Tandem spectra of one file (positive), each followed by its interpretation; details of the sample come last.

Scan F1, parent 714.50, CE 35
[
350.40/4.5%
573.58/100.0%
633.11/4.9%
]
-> Tentative composition C37H74NNaO8P+. Another ion of the same compound would help confirm this. Retention time: 71.5 min.

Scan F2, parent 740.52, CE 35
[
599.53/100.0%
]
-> Tentatively the lipid PE 34:1 (C39H76NO8P, [M+Na]+). Another ion of the same compound would help confirm this. Confidence 0.67. Retention time: 70.7 min.

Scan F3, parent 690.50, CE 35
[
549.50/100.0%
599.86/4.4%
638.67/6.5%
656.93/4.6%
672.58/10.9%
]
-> Reads as inorganic or metal-containing ion. Confidence 0.65. The spectrum may be mixed. Retention time: 69.9 min.

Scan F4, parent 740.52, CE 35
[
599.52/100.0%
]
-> Tentatively the lipid PE 34:1 (C39H76NO8P, [M+Na]+). Another ion of the same compound would help confirm this. Confidence 0.55. Retention time: 67.2 min.

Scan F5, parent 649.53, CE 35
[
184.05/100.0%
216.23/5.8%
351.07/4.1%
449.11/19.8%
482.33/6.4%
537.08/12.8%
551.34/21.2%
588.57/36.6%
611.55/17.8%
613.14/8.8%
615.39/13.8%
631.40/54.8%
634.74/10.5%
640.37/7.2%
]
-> Tentative composition C35H74N2O6P+. This scan alone may not settle the call. Retention time: 69.2 min.

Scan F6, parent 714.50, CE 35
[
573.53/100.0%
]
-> Tentatively the lipid PE 32:0 (C37H74NO8P, [M+Na]+). Another ion of the same compound would help confirm this. Confidence 0.51. Retention time: 70.6 min.

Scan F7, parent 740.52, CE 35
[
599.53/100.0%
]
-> Tentatively the lipid PE 34:1 (C39H76NO8P, [M+Na]+). Another ion of the same compound would help confirm this. Confidence 0.69. Retention time: 69.0 min.

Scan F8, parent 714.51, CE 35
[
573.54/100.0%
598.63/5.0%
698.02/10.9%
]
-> Probably PE 32:0, C37H74NO8P, as [M+Na]+. Another ion of the same compound would help confirm this. Confidence 0.72. Retention time: 70.4 min.

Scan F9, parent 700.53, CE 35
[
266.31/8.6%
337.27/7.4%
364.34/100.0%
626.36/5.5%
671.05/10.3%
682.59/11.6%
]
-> Tentative composition C39H75NO7P+. Another ion of the same compound would help confirm this. Retention time: 68.7 min.

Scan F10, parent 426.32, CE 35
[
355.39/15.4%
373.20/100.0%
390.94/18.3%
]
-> Tentative composition C24H44NO5+. This scan alone may not settle the call. Retention time: 68.5 min.

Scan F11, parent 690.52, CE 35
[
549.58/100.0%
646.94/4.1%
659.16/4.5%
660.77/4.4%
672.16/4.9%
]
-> Reads as inorganic or metal-containing ion. Confidence 0.65. The spectrum may be mixed. Retention time: 70.1 min.

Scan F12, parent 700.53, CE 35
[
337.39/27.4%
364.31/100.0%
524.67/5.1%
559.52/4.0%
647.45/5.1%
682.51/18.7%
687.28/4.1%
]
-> Tentative composition C39H75NO7P+. Another ion of the same compound would help confirm this. Retention time: 66.8 min.

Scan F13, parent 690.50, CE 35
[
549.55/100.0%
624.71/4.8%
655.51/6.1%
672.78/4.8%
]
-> Reads as inorganic or metal-containing ion. Confidence 0.65. Retention time: 69.3 min.

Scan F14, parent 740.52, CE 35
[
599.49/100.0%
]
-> Tentatively the lipid PE 34:1 (C39H76NO8P, [M+Na]+). Another ion of the same compound would help confirm this. Confidence 0.58. Retention time: 69.9 min.

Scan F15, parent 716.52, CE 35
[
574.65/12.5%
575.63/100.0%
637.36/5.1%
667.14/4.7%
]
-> Tentative composition C39H75NO8P+. This scan alone may not settle the call. Retention time: 70.4 min.

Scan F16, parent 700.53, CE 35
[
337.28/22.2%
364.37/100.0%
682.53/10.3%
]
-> Tentative composition C39H75NO7P+. Confidence 0.54. Retention time: 71.3 min.

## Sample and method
Listed for the study as a whole: food metagenome, blank sample
Acquired on: LTQ-FT (Thermo Fisher Scientific)
This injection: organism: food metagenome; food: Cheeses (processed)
Dataset: Untargeted metabolome analysis of foods using LC-MS (1)
Repository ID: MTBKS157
